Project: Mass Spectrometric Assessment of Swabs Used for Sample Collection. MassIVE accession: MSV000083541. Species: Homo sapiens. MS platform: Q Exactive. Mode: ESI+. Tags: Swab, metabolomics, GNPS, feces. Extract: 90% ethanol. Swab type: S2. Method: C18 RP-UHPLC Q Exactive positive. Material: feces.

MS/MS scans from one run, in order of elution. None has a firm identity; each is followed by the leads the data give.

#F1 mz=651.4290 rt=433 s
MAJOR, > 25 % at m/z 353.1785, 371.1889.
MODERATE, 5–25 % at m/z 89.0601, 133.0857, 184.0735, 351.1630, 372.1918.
Best ion formula, uncertain: C31H64NaO12+. This ion alone may not settle the call.

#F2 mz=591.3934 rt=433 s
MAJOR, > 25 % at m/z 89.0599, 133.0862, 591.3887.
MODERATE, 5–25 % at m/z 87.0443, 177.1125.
By mass alone: 133.0862 C6H13O3+, 89.0599 C4H9O2+, 87.0443 C4H7O2+. Formula candidates: C31H59O8S+ (94% of fragment height). If right, neutral C31H58O8S, [M+H]+. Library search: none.

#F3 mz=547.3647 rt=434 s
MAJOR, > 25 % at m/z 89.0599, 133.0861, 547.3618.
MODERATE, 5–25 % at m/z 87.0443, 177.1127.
By mass alone: 133.0861 C6H13O3+, 89.0599 C4H9O2+, 87.0443 C4H7O2+. Formula candidates: C32H51O7+ (83% of fragment height). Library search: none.
